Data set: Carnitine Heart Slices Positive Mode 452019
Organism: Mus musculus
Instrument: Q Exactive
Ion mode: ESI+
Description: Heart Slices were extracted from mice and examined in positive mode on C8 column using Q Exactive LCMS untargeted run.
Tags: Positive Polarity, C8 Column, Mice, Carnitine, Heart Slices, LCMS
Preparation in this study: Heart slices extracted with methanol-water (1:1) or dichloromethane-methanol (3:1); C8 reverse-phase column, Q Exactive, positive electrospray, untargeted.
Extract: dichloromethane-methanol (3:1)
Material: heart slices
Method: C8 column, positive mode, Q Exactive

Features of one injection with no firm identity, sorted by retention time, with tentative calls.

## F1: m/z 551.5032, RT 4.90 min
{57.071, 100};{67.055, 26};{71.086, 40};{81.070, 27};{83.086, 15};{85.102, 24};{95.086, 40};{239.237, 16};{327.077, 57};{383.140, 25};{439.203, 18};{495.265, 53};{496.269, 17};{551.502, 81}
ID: Best ion formula, uncertain: C35H67O4+.
Peak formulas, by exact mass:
- m/z 57.071 C4H9+
- m/z 67.055 C5H7+
- m/z 71.086 C5H11+
- m/z 81.070 C6H9+
- m/z 83.086 C6H11+
- m/z 85.102 C6H13+
- m/z 95.086 C7H11+
- m/z 239.237 C16H31O+
- m/z 551.502 precursor

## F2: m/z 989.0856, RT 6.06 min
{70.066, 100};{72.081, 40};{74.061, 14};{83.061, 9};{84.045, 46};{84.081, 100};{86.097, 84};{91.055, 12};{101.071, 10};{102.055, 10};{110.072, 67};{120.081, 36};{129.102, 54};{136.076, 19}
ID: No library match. No confident formula. Small ions: 136.076 C8H10NO+, 120.081 C8H10N+, 110.072 C5H8N3+, 102.055 C4H8NO2+, 101.071 C4H9N2O+, 91.055 C7H7+, 86.097 C5H12N+, 84.081 C5H10N+, 84.045 C4H6NO+, 83.061 C4H7N2+, 74.061 C3H8NO+, 72.081 C4H10N+, 70.066 C4H8N+. Possible markers: 136.076 (tyrosine immonium), 120.081 (phenylalanine immonium), 110.072 (histidine immonium).

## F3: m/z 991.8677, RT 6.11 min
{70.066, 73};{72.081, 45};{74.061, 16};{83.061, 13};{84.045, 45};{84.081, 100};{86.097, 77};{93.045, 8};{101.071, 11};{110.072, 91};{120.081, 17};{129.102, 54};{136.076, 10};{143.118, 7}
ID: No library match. No confident formula. Small ions: 136.076 C8H10NO+, 129.102 C6H13N2O+, 120.081 C8H10N+, 110.072 C5H8N3+, 101.071 C4H9N2O+, 93.045 C5H5N2+, 86.097 C5H12N+, 84.081 C5H10N+, 84.045 C4H6NO+, 83.061 C4H7N2+, 74.061 C3H8NO+, 72.081 C4H10N+, 70.066 C4H8N+. Possible markers: 120.081 (phenylalanine immonium), 110.072 (histidine immonium), 86.097 (leucine or isoleucine immonium).

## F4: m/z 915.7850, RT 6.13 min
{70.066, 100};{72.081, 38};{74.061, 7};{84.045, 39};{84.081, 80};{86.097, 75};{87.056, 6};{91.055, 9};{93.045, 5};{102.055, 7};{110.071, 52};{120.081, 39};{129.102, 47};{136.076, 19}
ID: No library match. No confident formula. Small ions: 136.076 C8H10NO+, 129.102 C6H13N2O+, 120.081 C8H10N+, 110.071 C5H8N3+, 102.055 C4H8NO2+, 93.045 C5H5N2+, 91.055 C7H7+, 87.056 C3H7N2O+, 86.097 C5H12N+, 84.081 C5H10N+, 84.045 C4H6NO+, 74.061 C3H8NO+, 72.081 C4H10N+, 70.066 C4H8N+. Possible markers: 136.076 (tyrosine immonium), 120.081 (phenylalanine immonium), 110.071 (histidine immonium).

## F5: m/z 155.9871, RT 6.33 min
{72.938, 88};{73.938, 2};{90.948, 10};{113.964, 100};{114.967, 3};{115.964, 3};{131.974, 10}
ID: Reads as inorganic or metal-containing ion. Confidence 0.80.
